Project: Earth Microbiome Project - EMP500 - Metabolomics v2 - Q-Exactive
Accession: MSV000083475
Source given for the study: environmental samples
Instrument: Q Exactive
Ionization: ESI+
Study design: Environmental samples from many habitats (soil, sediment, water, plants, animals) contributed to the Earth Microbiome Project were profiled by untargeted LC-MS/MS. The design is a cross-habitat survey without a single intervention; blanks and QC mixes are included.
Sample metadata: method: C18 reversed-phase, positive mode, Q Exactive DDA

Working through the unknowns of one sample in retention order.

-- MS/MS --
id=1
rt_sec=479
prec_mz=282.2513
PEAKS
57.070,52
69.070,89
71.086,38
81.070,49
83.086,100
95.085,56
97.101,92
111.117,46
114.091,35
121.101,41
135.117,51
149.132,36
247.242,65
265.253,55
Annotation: Low-mass fragments fit 81.070 C6H9+, 71.086 C5H11+, 69.070 C5H9+, 57.070 C4H9+. Formula: undetermined. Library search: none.

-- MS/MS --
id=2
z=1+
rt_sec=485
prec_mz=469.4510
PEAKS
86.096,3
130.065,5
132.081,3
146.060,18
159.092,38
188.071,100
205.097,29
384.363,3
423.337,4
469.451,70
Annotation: Low-mass fragments fit 159.092 C10H11N2+, 130.065 C9H8N+. Formula: undetermined. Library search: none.

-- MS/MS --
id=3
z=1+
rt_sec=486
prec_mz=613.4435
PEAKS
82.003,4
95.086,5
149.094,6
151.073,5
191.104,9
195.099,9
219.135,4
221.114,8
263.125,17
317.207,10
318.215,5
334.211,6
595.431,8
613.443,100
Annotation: Tentative composition C36H62NaO6+. A better scan would help confirm this.
Peak formulas, by exact mass: 95.086: C7H11+ | 149.094: C8H14NaO+ | 151.073: C7H12NaO2+ | 191.104: C10H16NaO2+ | 195.099: C9H16NaO3+ | 219.135: C12H20NaO2+ | 221.114: C11H18NaO3+ | 263.125: C13H20NaO4+ | 595.431: C36H60NaO5+ (H2O lost) | 613.443: C36H62NaO6+ precursor

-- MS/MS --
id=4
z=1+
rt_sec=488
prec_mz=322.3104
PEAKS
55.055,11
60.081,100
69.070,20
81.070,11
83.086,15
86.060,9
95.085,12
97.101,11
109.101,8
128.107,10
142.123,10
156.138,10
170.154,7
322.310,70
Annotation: [M+H]+ of C21H39NO; a weak lead is N-propan-2-yloctadeca-9,12-dienamide, CCCCCC=CCC=CCCCCCCCC(=O)NC(C)C or something close to it. Likely class: Fatty Acyls.
Chance of each structure for C21H39NO [M+H]+: N-propan-2-yloctadeca-9,12-dienamide, CCCCCC=CCC=CCCCCCCCC(=O)NC(C)C: 29% | N-propyloctadeca-9,12-dienamide, CCCCCC=CCC=CCCCCCCCC(=O)NCCC: 4% | none of these: 67%
Peak formulas, by exact mass: 55.055: C4H7+ | 60.081: C3H10N+ | 69.070: C5H9+ | 81.070: C6H9+ | 83.086: C6H11+ | 86.060: C4H8NO+ | 95.085: C7H11+ | 97.101: C7H13+ | 109.101: C8H13+ | 128.107: C7H14NO+ | 142.123: C8H16NO+ | 156.138: C9H18NO+ | 170.154: C10H20NO+ | 322.310: C21H40NO+ precursor

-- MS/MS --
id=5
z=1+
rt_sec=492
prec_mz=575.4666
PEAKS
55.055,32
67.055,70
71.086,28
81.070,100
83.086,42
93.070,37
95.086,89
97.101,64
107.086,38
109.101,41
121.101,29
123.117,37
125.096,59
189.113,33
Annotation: Tentative composition C36H63O5+.
Peak formulas, by exact mass: 55.055: C4H7+ | 67.055: C5H7+ | 71.086: C5H11+ | 81.070: C6H9+ | 83.086: C6H11+ | 93.070: C7H9+ | 95.086: C7H11+ | 97.101: C7H13+ | 107.086: C8H11+ | 109.101: C8H13+ | 121.101: C9H13+ | 123.117: C9H15+ | 125.096: C8H13O+ | 189.113: C9H17O4+

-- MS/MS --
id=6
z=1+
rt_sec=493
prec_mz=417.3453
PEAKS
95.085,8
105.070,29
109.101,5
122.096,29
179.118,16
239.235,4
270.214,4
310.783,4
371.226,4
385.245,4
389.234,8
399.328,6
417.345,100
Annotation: Low-mass fragments fit 122.096 C8H12N+, 109.101 C8H13+, 105.070 C8H9+, 95.085 C7H11+. Formula: undetermined. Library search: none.

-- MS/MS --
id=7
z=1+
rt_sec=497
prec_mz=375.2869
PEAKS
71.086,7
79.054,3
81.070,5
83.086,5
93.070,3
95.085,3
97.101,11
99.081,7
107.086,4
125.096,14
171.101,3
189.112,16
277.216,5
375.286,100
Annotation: Tentative composition C22H40NaO3+. Another ion of the same compound would help confirm this.
Peak formulas, by exact mass: 71.086: C5H11+ | 79.054: C6H7+ | 81.070: C6H9+ | 83.086: C6H11+ | 93.070: C7H9+ | 95.085: C7H11+ | 97.101: C7H13+ | 99.081: C6H11O+ | 107.086: C8H11+ | 125.096: C8H13O+ | 171.101: C9H15O3+ | 277.216: C18H29O2+ (C4H11NaO lost) | 375.286: C22H40NaO3+ precursor

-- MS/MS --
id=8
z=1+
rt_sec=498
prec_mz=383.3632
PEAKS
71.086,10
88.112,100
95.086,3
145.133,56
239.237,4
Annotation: Tentative composition C23H47N2O2+. Another ion of the same compound would help confirm this.
Peak formulas, by exact mass: 71.086: C5H11+ | 88.112: C5H14N+ | 145.133: C7H17N2O+ | 239.237: C16H31O+

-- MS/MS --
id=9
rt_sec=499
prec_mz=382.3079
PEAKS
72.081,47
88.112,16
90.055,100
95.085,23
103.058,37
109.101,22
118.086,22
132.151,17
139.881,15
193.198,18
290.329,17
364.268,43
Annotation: Low-mass fragments fit 118.086 C5H12NO2+, 109.101 C8H13+, 95.085 C7H11+, 90.055 C3H8NO2+, 88.112 C5H14N+, 72.081 C4H10N+. Formula: undetermined. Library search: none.

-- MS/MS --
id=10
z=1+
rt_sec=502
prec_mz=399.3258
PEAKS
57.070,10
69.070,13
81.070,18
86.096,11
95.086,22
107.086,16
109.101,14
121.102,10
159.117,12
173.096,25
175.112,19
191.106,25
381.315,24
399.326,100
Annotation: Precursor loses H2O to 381.315. Low-mass fragments fit 159.117 C12H15+, 121.102 C9H13+, 109.101 C8H13+, 107.086 C8H11+, 95.086 C7H11+, 86.096 C5H12N+, 81.070 C6H9+, 69.070 C5H9+, 57.070 C4H9+. Formula: undetermined. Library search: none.

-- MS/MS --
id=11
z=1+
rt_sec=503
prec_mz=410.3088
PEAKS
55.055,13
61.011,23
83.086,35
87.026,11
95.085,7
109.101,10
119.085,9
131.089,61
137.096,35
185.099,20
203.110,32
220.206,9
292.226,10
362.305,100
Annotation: Precursor loses CH4S to 362.305. Low-mass fragments fit 137.096 C9H13O+, 119.085 C9H11+, 109.101 C8H13+, 95.085 C7H11+, 83.086 C6H11+, 55.055 C4H7+. Ranked ion formulas (unconfirmed): C24H44NO2S+ (score 0.26, explains 88%). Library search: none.

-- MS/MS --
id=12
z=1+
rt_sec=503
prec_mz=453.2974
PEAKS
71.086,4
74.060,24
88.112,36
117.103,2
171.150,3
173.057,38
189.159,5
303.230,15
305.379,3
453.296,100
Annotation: Tentative composition C27H42NaO4+. Another ion of the same compound would help confirm this.

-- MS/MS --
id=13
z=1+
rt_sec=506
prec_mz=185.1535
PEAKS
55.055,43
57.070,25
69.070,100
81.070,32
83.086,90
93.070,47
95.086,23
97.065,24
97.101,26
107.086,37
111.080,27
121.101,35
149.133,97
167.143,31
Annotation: [M+H]+ of C11H20O2; probably delta-Undecalactone, CCCCCCC1CCCC(=O)O1 or a near isomer.
Chance of each structure: delta-Undecalactone, CCCCCCC1CCCC(=O)O1 as [M+H]+: 16% | 11-hydroxyundecanoic acid, O=C(O)CCCCCCCCCCO as [M+H-H2O]+: 6% | CCCCCCC1(C)CCC(=O)O1 as [M+H]+: 4% | none of these: 74%
Peak formulas, by exact mass: 55.055: C4H7+ | 57.070: C4H9+ | 69.070: C5H9+ | 81.070: C6H9+ | 83.086: C6H11+ | 93.070: C7H9+ (C4H12O2 lost) | 95.086: C7H11+ (C4H10O2 lost) | 97.065: C6H9O+ (C5H12O lost) | 97.101: C7H13+ (C4H8O2 lost) | 107.086: C8H11+ (C3H10O2 lost) | 111.080: C7H11O+ (C4H10O lost) | 121.101: C9H13+ (C2H8O2 lost) | 149.133: C11H17+ (2 H2O lost) | 167.143: C11H19O+ (H2O lost)

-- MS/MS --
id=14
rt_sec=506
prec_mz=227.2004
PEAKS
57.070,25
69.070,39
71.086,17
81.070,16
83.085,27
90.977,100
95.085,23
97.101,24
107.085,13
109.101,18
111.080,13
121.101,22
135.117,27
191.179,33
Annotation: C14H27O2+; most likely C14H26O2 as [M+H]+. No structure assigned. Likely class: Fatty Acyls.
Peak formulas, by exact mass: 57.070: C4H9+ | 69.070: C5H9+ | 71.086: C5H11+ | 81.070: C6H9+ | 83.085: C6H11+ | 95.085: C7H11+ | 97.101: C7H13+ | 107.085: C8H11+ | 109.101: C8H13+ | 111.080: C7H11O+ | 121.101: C9H13+ | 191.179: C14H23+ (2 H2O lost)

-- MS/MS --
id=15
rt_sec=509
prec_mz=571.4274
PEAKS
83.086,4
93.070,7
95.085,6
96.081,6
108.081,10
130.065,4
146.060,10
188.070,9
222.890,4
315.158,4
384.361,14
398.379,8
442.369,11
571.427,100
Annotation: Low-mass fragments fit 130.065 C9H8N+, 108.081 C7H10N+, 96.081 C6H10N+, 95.085 C7H11+, 93.070 C7H9+, 83.086 C6H11+. Formula: undetermined. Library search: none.

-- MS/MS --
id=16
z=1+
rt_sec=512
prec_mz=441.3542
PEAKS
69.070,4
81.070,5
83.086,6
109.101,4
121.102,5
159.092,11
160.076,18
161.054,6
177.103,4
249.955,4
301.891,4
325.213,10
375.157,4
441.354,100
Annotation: Low-mass fragments fit 159.092 C10H11N2+, 121.102 C9H13+, 109.101 C8H13+, 83.086 C6H11+, 81.070 C6H9+. Formula: undetermined. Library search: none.

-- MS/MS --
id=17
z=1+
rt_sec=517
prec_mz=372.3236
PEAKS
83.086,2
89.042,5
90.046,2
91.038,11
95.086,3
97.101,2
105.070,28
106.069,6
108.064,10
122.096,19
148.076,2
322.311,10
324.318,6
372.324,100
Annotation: Likely the lipid FA 18:2 amide of isoamylamine (C23H43NO, [M+Na]+). Another ion of the same compound would help confirm this.
Peak formulas, by exact mass: 83.086: C6H11+ | 95.086: C7H11+ | 97.101: C7H13+ | 105.070: C8H9+ | 122.096: C8H12N+ | 322.311: C21H40NO+ (C2H3Na lost) | 372.324: C23H43NNaO+ precursor

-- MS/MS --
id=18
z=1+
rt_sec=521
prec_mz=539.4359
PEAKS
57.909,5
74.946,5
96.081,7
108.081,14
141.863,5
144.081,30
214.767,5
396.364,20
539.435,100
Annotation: Tentative composition C38H55N2+.
Peak formulas, by exact mass: 96.081: C6H10N+ | 108.081: C7H10N+ | 144.081: C10H10N+ | 396.364: C28H46N+ | 539.435: C38H55N2+ precursor

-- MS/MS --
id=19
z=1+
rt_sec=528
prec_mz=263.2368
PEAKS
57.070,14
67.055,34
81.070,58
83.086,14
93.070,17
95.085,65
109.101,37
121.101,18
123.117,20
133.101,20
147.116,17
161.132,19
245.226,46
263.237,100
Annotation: Ion formula C18H31O+; adduct and structure open. Likely class: Fatty Acyls.
Peak formulas, by exact mass: 57.070: C4H9+ | 67.055: C5H7+ | 81.070: C6H9+ | 83.086: C6H11+ | 93.070: C7H9+ | 95.085: C7H11+ | 109.101: C8H13+ | 121.101: C9H13+ | 123.117: C9H15+ | 133.101: C10H13+ | 147.116: C11H15+ | 161.132: C12H17+ | 245.226: C18H29+ (H2O lost) | 263.237: C18H31O+ precursor

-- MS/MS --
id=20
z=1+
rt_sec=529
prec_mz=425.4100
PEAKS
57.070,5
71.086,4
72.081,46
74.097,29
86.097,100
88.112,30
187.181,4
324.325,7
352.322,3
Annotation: Tentative composition C26H53N2O2+.
Peak formulas, by exact mass: 57.070: C4H9+ | 72.081: C4H10N+ | 74.097: C4H12N+ | 86.097: C5H12N+ | 88.112: C5H14N+

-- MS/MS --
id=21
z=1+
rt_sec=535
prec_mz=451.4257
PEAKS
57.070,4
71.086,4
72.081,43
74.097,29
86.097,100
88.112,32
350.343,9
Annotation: Tentative composition C28H55N2O2+.
Peak formulas, by exact mass: 71.086: C5H11+ | 72.081: C4H10N+ | 74.097: C4H12N+ | 86.097: C5H12N+ | 88.112: C5H14N+ | 350.343: C23H44NO+

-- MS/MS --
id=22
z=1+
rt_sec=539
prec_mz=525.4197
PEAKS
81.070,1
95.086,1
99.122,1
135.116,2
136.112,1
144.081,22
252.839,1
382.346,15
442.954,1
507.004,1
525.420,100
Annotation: Tentative composition C37H53N2+.
Chance of each structure for C37H53N2 [M]+: CCCCCCCN1C(=CC=CC2=[N+](CCCCCCC)c3ccccc3C2(C)C)C(C)(C)c2ccccc21: 42% | none of these: 58%
Peak formulas, by exact mass: 81.070: C6H9+ | 95.086: C7H11+ | 135.116: C10H15+ | 136.112: C9H14N+ | 144.081: C10H10N+ | 382.346: C27H44N+ | 525.420: C37H53N2+ precursor

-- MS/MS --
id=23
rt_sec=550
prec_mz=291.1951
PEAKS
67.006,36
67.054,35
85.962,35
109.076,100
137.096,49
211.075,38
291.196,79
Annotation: Ion formula C18H27O3+; adduct and structure open. A better scan would help confirm this.

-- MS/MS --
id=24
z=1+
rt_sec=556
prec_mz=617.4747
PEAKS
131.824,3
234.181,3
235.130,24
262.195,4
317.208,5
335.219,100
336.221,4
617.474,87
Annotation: C36H66NaO6+; most likely C36H66O6 as [M+Na]+. No structure assigned. Likely class: Fatty Acyls.
Peak formulas, by exact mass: 235.130: C12H20NaO3+ | 317.208: C18H30NaO3+ | 335.219: C18H32NaO4+ | 617.474: C36H66NaO6+ precursor

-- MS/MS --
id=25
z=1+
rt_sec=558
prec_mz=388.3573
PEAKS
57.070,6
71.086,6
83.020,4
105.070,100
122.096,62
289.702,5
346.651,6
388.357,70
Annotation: [M+H]+ of C26H45NO; a weak lead is N-(2-phenylethyl)octadecanamide, CCCCCCCCCCCCCCCCCC(=O)NCCc1ccccc1 or something close to it. The candidate was generated in silico.
Chance of each structure for C26H45NO [M+H]+: N-(2-phenylethyl)octadecanamide, CCCCCCCCCCCCCCCCCC(=O)NCCc1ccccc1 (in silico): 68% | none of these: 32%
Peak formulas, by exact mass: 57.070: C4H9+ | 71.086: C5H11+ | 105.070: C8H9+ | 122.096: C8H12N+ | 388.357: C26H46NO+ precursor

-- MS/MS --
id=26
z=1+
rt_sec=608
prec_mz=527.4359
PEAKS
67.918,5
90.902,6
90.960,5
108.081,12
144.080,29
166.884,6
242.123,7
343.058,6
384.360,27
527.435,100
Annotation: Low-mass fragments fit 144.080 C10H10N+, 108.081 C7H10N+. Formula: undetermined. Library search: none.

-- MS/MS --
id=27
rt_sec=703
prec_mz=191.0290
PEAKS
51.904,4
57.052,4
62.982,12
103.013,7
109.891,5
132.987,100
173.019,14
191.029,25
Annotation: Likely inorganic or metal-containing ion.
